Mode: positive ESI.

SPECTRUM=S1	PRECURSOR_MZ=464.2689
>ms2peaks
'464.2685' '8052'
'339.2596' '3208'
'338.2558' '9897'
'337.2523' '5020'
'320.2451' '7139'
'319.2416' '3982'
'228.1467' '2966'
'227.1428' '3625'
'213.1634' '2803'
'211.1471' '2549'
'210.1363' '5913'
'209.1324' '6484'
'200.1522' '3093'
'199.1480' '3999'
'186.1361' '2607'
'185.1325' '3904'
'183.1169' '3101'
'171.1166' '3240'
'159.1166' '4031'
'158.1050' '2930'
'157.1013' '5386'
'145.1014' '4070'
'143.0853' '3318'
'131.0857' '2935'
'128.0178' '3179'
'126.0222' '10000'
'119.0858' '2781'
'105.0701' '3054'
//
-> Small ions: 171.1166 C13H15+, 159.1166 C12H15+, 157.1013 C12H13+, 145.1014 C11H13+, 143.0853 C11H11+, 131.0857 C10H11+, 119.0858 C9H11+, 105.0701 C8H9+. Retention time: 181 s. Collision energy 15.

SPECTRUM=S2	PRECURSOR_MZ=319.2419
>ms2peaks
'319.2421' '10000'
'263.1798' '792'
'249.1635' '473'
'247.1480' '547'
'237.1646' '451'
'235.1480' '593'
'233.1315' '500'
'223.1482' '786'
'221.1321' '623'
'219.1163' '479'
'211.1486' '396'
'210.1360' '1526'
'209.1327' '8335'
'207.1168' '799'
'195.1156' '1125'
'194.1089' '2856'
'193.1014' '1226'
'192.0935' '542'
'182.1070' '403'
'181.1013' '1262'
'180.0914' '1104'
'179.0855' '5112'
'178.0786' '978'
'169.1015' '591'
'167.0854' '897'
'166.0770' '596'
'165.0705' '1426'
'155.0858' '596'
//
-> Candidate ion formulas, none certain: C24H31+ (score 0.73, explains 82%). If C24H31+: fragments: 263.1798 C20H23+, 249.1635 C19H21+, 247.1480 C19H19+, 237.1646 C18H21+, 235.1480 C18H19+, 223.1482 C17H19+, 221.1321 C17H17+, 219.1163 C17H15+, 211.1486 C16H19+, 209.1327 C16H17+, 207.1168 C16H15+, 193.1014 C15H13+, 181.1013 C14H13+, 179.0855 C14H11+, 169.1015 C13H13+, 167.0854 C13H11+, 165.0705 C13H9+, 155.0858 C12H11+. Retention time: 182 s. Collision energy 15.

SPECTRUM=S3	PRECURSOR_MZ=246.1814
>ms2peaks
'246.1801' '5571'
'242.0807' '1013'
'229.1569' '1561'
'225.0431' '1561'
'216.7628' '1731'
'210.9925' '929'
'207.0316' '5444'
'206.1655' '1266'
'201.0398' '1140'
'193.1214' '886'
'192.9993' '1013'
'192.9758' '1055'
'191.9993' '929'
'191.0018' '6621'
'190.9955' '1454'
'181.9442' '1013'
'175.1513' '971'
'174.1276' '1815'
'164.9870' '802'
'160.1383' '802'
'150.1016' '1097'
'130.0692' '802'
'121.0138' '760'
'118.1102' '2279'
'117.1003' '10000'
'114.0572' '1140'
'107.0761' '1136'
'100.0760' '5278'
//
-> Losses from the precursor: NH3 to 229.1569. Small ions: 100.0760 C5H10NO+. Retention time: 58 s. Collision energy 15.

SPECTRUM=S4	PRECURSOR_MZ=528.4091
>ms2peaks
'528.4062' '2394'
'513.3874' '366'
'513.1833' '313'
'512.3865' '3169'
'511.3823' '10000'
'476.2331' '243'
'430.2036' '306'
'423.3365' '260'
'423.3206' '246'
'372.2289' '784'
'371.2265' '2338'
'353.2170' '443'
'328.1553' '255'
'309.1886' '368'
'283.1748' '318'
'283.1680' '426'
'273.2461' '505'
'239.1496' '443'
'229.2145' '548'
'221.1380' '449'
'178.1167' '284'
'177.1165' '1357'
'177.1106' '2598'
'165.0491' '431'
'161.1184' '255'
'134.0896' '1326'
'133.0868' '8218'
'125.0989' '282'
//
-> Best ion formula, uncertain: C26H58NO9+. A better scan would help confirm this. Retention time: 86 s. Collision energy 15.
Ranked candidates for C26H54O9 [M+NH4]+: CCCCCCCCCCOCCOCCOCCOCCOCCOCCOCCOCCO (24%); not listed (76%)
Fragment ions: m/z 133.0868 C6H13O3+; m/z 221.1380 C10H21O5+; m/z 239.1496 C10H23O6+; m/z 371.2265 C16H35O9+; m/z 511.3823 C26H55O9+ loss of NH3; m/z 528.4062 precursor

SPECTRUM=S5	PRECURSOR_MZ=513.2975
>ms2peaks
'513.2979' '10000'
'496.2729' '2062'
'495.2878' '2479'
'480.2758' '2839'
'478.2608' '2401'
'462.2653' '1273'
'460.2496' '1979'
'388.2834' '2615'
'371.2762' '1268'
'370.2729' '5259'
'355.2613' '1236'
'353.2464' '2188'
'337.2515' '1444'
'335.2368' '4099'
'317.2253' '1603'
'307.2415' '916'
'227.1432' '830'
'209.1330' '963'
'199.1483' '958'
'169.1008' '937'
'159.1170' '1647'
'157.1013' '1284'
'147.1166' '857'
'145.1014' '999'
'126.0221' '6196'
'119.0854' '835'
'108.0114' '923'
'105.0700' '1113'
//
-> Best ion formula, uncertain: C26H45N2O6S+. Another ion of the same compound would help confirm this. Retention time: 144 s. Collision energy 15.
Fragment ions: m/z 105.0700 C8H9+; m/z 108.0114 C2H6NO2S+; m/z 119.0854 C9H11+; m/z 126.0221 C2H8NO3S+; m/z 145.1014 C11H13+; m/z 147.1166 C11H15+; m/z 157.1013 C12H13+; m/z 159.1170 C12H15+; m/z 169.1008 C13H13+; m/z 199.1483 C15H19+; m/z 227.1432 C16H19O+; m/z 355.2613 C19H35N2O4+; m/z 370.2729 C24H36NO2+; m/z 478.2608 C26H40NO5S+ loss of H2O + NH3; m/z 495.2878 C26H43N2O5S+ loss of H2O; m/z 496.2729 C26H42NO6S+ loss of NH3; m/z 513.2979 precursor

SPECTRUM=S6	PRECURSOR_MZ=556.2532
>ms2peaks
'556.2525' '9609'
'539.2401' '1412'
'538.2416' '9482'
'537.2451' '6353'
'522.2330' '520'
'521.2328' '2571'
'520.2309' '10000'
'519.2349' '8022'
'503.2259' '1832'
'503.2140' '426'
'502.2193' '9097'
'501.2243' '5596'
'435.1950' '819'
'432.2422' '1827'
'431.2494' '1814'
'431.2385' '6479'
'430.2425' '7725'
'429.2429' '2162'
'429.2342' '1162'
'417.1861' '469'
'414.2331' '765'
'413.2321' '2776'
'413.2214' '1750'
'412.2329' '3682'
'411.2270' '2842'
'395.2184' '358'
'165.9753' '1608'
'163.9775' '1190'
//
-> Candidate ion formulas, none certain: C30H37F2N3O3P+ (score 0.10, explains 83%). Retention time: 186 s. Collision energy 15.

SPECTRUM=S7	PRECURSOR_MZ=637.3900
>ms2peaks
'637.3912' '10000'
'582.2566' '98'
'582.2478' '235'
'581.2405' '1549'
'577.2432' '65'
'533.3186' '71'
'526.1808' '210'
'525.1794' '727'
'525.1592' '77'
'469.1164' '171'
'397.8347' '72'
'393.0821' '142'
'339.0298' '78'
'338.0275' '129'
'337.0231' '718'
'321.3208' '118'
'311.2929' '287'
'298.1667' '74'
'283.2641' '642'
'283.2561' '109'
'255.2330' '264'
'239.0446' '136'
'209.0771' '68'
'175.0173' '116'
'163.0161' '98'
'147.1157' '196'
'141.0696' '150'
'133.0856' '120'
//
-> Best ion formula, uncertain: C30H62KO11+. Another ion of the same compound would help confirm this. The spectrum may be mixed. Retention time: 93 s. Collision energy 15.

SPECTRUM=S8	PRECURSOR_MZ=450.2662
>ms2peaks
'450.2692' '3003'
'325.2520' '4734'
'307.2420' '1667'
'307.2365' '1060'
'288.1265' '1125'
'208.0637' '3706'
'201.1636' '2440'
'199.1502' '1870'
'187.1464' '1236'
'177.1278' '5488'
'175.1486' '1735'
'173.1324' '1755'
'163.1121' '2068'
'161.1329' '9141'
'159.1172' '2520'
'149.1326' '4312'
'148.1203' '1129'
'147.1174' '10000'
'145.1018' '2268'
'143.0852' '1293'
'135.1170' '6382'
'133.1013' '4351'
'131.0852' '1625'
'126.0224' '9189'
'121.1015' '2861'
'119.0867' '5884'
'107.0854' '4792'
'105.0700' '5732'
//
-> [M+H-2H2O]+ of C25H43NO6S; a weak lead is CC(CC(=O)NCCS(=O)(=O)O)C1CCC2C3C(O)CC4CC(O)CCC4(C)C3CCC12C or something close to it. Class: Steroids and steroid derivatives. Retention time: 131 s. Collision energy 15.
Fragment ions: m/z 105.0700 C8H9+; m/z 107.0854 C8H11+; m/z 119.0867 C9H11+; m/z 121.1015 C9H13+; m/z 126.0224 C2H8NO3S+; m/z 131.0852 C10H11+; m/z 133.1013 C10H13+; m/z 135.1170 C10H15+; m/z 143.0852 C11H11+; m/z 145.1018 C11H13+; m/z 147.1174 C11H15+; m/z 149.1326 C11H17+; m/z 159.1172 C12H15+; m/z 161.1329 C12H17+; m/z 163.1121 C11H15O+; m/z 173.1324 C13H17+; m/z 175.1486 C13H19+; m/z 177.1278 C12H17O+; m/z 201.1636 C15H21+; m/z 208.0637 C7H14NO4S+; m/z 288.1265 C13H22NO4S+; m/z 307.2420 C23H31+; m/z 325.2520 C23H33O+; m/z 450.2692 precursor

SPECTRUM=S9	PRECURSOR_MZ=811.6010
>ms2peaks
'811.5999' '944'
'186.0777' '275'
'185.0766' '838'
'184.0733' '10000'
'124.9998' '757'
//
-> Probably PC 38:4, C46H84NO8P, as [M+H]+. The selected precursor is its M+1 isotope peak. Retention time: 110 s. Collision energy 15.

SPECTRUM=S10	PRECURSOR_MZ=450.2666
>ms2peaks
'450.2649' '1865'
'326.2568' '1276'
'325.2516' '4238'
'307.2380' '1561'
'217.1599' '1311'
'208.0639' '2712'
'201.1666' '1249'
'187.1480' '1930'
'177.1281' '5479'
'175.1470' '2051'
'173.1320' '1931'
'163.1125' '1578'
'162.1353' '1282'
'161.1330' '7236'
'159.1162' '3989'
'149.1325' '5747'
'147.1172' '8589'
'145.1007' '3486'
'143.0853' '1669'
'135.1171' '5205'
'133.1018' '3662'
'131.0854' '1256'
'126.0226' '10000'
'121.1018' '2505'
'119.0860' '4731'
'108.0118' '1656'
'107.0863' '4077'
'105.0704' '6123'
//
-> [M+H-2H2O]+ of C25H43NO6S; a weak lead is CC(CC(=O)NCCS(=O)(=O)O)C1CCC2C3C(O)CC4CC(O)CCC4(C)C3CCC12C or something close to it. Class: Steroids and steroid derivatives. Retention time: 213 s. Collision energy 15.
Fragment ions: m/z 105.0704 C8H9+; m/z 107.0863 C8H11+; m/z 108.0118 C2H6NO2S+; m/z 119.0860 C9H11+; m/z 121.1018 C9H13+; m/z 126.0226 C2H8NO3S+; m/z 131.0854 C10H11+; m/z 133.1018 C10H13+; m/z 135.1171 C10H15+; m/z 143.0853 C11H11+; m/z 145.1007 C11H13+; m/z 147.1172 C11H15+; m/z 149.1325 C11H17+; m/z 159.1162 C12H15+; m/z 161.1330 C12H17+; m/z 163.1125 C11H15O+; m/z 173.1320 C13H17+; m/z 177.1281 C12H17O+; m/z 187.1480 C14H19+; m/z 201.1666 C12H25S+; m/z 208.0639 C7H14NO4S+; m/z 217.1599 C15H21O+; m/z 325.2516 C23H33O+; m/z 450.2649 precursor

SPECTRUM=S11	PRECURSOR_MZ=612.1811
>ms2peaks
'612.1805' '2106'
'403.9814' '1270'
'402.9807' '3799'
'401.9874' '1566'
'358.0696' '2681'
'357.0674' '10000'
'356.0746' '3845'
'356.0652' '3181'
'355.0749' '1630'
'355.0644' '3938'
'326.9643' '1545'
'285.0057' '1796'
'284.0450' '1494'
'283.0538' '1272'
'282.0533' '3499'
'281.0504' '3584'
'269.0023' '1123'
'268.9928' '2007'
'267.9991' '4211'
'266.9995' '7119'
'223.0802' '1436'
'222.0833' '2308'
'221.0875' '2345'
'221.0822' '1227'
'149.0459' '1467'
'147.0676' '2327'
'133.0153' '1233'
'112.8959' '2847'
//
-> Likely siloxane background ion. A better scan would help confirm this. Retention time: 48 s. Collision energy 15.

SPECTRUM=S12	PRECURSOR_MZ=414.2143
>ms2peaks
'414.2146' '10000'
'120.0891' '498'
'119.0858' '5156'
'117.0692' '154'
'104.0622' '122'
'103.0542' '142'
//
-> Best ion formula, uncertain: C21H33KN3O3+. Another ion of the same compound would help confirm this. Retention time: 80 s. Collision energy 15.
Fragment ions: m/z 119.0858 C9H11+; m/z 414.2146 precursor

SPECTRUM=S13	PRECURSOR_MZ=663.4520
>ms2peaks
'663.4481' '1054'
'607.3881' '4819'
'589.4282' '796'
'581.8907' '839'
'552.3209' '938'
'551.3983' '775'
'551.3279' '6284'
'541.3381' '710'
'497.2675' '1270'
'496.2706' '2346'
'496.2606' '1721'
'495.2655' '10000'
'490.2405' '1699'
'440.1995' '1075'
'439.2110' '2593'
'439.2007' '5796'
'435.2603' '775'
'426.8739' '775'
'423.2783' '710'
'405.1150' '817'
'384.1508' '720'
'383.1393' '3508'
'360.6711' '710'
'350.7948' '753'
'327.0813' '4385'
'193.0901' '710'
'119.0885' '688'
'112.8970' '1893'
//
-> [M+H]+ of C42H63O4P; best candidate, uncertain: Tris(2,4-di-tert-butylphenyl)phosphate, CC(C)(C)c1ccc(OP(=O)(Oc2ccc(C(C)(C)C)cc2C(C)(C)C)Oc2ccc(C(C)(C)C)cc2C(C)(C)C)c(C(C)(C)C)c1. Retention time: 17 s. Collision energy 15.

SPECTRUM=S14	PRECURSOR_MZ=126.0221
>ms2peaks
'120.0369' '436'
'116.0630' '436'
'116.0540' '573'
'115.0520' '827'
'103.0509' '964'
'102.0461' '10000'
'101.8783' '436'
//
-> Best ion formula, uncertain: C2H8NO3S+. Some main peaks are unassigned, so the spectrum may be mixed. Retention time: 134 s. Collision energy 15.

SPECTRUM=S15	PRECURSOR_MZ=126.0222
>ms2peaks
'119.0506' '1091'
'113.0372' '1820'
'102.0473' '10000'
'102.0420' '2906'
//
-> Best ion formula, uncertain: C2H8NO3S+. Retention time: 213 s. Collision energy 15.

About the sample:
Acquired on: Waters SYNAPT G2-S
